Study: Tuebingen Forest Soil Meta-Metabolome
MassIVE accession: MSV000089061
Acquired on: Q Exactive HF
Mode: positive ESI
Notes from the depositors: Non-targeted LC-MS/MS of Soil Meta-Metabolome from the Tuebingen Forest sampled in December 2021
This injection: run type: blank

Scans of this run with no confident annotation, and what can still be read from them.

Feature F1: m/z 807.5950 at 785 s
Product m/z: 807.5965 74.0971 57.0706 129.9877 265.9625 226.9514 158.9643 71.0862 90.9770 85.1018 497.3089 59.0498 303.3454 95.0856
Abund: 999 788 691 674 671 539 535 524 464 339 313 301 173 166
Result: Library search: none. No formula scored well. Low-mass fragments fit 95.0856 C7H11+, 85.1018 C6H13+, 74.0971 C4H12N+, 71.0862 C5H11+, 59.0498 C3H7O+.

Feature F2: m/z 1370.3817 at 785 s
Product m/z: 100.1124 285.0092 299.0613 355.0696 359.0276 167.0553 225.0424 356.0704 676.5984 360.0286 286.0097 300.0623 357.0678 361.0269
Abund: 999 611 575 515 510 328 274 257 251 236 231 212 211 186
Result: Reads as siloxane background ion.

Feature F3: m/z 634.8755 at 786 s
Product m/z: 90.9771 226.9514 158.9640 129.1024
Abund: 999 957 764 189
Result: Reads as inorganic or metal-containing ion.

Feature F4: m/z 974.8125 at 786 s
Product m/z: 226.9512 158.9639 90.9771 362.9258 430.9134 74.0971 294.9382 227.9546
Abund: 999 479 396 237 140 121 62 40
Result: Probably not a sample metabolite as such: salt cluster ion, C14H10O24F6Na13+.

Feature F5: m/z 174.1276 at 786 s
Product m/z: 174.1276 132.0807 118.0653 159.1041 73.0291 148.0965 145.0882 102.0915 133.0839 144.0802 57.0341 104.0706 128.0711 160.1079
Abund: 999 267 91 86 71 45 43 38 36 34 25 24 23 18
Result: Ion C12H16N+, likely [M+H]+ of C12H15N; structure open. A better scan would help confirm this.
Peak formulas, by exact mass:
- 118.0653 C8H8N+ loss of C4H8
- 132.0807 C9H10N+ loss of C3H6
- 144.0802 C10H10N+ loss of C2H6
- 145.0882 C10H11N+•
- 159.1041 C11H13N+•
- 174.1276 precursor
Possible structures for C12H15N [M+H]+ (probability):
- 0.26 2,2,4-Trimethyl-1,2-dihydroquinoline, CC1=CC(C)(C)Nc2ccccc21
- 0.74 other

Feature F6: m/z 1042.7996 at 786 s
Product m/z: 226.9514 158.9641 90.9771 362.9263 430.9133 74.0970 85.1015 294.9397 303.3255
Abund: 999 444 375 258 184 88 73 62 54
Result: Probably not a sample metabolite as such: salt cluster ion, C15H11O26F6Na14+.

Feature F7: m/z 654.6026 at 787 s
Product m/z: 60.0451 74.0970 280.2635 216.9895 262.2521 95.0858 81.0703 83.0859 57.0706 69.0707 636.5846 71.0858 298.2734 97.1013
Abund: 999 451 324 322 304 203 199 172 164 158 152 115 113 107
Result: Ion C40H80NO5+, likely [M+H]+ of C40H79NO5; structure open. Likely class: Sphingolipids.
Peak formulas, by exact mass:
- 57.0706 C4H9+
- 60.0451 C2H6NO+
- 69.0707 C5H9+
- 71.0858 C5H11+
- 74.0970 C4H12N+
- 81.0703 C6H9+
- 83.0859 C6H11+
- 95.0858 C7H11+
- 97.1013 C7H13+
- 280.2635 C18H34NO+

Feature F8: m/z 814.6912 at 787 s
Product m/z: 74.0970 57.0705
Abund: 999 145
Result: Best ion formula, uncertain: C51H92NO6+.
Peak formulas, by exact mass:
- 57.0705 C4H9+

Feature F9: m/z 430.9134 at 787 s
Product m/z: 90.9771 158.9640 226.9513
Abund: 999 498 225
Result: Probably not a sample metabolite as such: salt cluster ion, C6H6O12Na7+.

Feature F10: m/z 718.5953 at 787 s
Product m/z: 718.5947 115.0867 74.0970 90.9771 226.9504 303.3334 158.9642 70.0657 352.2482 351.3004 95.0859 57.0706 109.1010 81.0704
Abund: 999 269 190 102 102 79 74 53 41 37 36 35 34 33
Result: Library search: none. No formula scored well. Low-mass fragments fit 115.0867 C5H11N2O+, 109.1010 C8H13+, 95.0859 C7H11+, 81.0704 C6H9+, 74.0970 C4H12N+, 70.0657 C4H8N+. Possible markers: 70.0657 (proline immonium).

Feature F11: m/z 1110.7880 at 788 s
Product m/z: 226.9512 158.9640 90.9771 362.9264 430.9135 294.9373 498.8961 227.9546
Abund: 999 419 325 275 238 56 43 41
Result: Probably not a sample metabolite as such: salt cluster ion, C16H12O28F6Na15+.

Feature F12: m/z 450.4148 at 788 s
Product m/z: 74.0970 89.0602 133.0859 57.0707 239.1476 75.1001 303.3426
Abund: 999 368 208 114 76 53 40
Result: Best ion formula, uncertain: C25H56NO5+.
Peak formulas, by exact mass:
- 57.0707 C4H9+

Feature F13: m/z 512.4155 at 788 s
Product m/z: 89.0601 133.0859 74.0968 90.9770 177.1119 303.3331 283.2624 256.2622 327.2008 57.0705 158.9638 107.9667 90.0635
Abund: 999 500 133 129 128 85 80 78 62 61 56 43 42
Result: Tentatively Dodecylheptaglycol, CCCCCCCCCCCCOCCOCCOCCOCCOCCOCCOCCO or a related isomer (C26H54O8, [M+NH4]+). Likely class: Organooxygen compounds.
Peak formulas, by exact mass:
- 57.0705 C4H9+
- 89.0601 C4H9O2+
- 133.0859 C6H13O3+
- 177.1119 C8H17O4+
Possible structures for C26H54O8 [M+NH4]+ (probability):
- 0.59 Dodecylheptaglycol, CCCCCCCCCCCCOCCOCCOCCOCCOCCOCCOCCO
- 0.41 other

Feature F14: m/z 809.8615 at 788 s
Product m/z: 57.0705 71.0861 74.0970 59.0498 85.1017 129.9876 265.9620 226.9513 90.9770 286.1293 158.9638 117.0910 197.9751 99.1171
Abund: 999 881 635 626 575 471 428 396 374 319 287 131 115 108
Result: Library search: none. No formula scored well. Low-mass fragments fit 117.0910 C6H13O2+, 99.1171 C7H15+, 85.1017 C6H13+, 74.0970 C4H12N+, 71.0861 C5H11+, 59.0498 C3H7O+.

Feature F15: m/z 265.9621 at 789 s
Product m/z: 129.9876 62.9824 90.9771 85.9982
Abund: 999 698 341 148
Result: Reads as inorganic or metal-containing ion.

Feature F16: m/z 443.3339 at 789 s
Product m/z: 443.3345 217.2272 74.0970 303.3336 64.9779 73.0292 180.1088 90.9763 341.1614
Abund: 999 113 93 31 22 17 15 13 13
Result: Composition C23H48NaO6+; not identified further. Another ion of the same compound would help confirm this.

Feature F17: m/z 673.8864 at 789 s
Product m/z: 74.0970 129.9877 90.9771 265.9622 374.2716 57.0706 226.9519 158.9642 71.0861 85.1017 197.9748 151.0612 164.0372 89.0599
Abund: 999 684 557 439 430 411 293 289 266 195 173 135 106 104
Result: Reads as inorganic or metal-containing ion. A better scan would help confirm this.

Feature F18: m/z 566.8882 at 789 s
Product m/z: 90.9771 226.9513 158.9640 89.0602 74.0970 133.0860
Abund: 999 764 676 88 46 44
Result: Reads as inorganic or metal-containing ion.

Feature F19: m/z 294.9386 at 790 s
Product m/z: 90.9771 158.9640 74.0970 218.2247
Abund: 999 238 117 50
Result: Reads as inorganic or metal-containing ion.

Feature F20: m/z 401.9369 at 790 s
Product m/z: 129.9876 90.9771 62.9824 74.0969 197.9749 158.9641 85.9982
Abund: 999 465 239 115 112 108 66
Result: Reads as inorganic or metal-containing ion.

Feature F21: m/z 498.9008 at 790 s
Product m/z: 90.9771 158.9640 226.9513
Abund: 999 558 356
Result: Probably not a sample metabolite as such: salt cluster ion, C7H3O10F6Na6+.

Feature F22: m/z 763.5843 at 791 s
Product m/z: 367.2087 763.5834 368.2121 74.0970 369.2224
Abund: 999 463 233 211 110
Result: Ion C47H80NaO6+, likely [M+Na]+ of C47H80O6; structure open.

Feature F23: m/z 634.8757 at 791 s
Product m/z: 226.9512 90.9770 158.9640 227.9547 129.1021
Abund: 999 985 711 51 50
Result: Reads as inorganic or metal-containing ion.

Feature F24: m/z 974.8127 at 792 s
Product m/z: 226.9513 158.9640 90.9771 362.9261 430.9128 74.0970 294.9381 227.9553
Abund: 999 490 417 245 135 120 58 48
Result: Probably not a sample metabolite as such: salt cluster ion, C14H10O24F6Na13+.

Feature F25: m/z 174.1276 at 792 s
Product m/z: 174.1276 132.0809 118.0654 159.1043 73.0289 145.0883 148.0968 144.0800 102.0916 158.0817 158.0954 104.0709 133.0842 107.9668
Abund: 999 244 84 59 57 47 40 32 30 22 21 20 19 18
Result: Ion C12H16N+, likely [M+H]+ of C12H15N; structure open. A better scan would help confirm this.
Peak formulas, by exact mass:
- 118.0654 C8H8N+ loss of C4H8
- 132.0809 C9H10N+ loss of C3H6
- 145.0883 C10H11N+•
- 159.1043 C11H13N+•
- 174.1276 precursor
Possible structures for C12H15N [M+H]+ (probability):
- 0.39 2,2,4-Trimethyl-1,2-dihydroquinoline, CC1=CC(C)(C)Nc2ccccc21
- 0.03 2,3,3a,4,5,6-hexahydro-1H-benzo[de]quinoline, c1cc2c3c(c1)NCCC3CCC2
- 0.58 other

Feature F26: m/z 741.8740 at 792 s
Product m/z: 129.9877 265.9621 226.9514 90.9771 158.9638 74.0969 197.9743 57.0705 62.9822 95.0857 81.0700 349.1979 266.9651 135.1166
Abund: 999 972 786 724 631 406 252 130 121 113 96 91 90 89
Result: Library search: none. No formula scored well. Low-mass fragments fit 95.0857 C7H11+, 81.0700 C6H9+, 74.0969 C4H12N+, 57.0705 C4H9+.

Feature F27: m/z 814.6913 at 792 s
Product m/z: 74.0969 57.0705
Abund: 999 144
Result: Best ion formula, uncertain: C51H92NO6+.
Peak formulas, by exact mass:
- 57.0705 C4H9+

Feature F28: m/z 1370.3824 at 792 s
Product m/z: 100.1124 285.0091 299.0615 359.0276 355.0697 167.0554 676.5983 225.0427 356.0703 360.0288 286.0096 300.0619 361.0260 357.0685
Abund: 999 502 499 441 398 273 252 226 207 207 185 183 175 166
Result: Reads as siloxane background ion.

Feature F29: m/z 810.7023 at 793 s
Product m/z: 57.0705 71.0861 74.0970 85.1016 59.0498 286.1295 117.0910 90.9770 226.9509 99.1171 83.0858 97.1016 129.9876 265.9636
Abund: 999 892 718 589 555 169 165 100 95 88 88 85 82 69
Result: Best ion formula, uncertain: C45H96NO10+.
Peak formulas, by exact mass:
- 57.0705 C4H9+
- 59.0498 C3H7O+
- 71.0861 C5H11+
- 83.0858 C6H11+
- 85.1016 C6H13+
- 97.1016 C7H13+
- 99.1171 C7H15+
- 117.0910 C6H13O2+
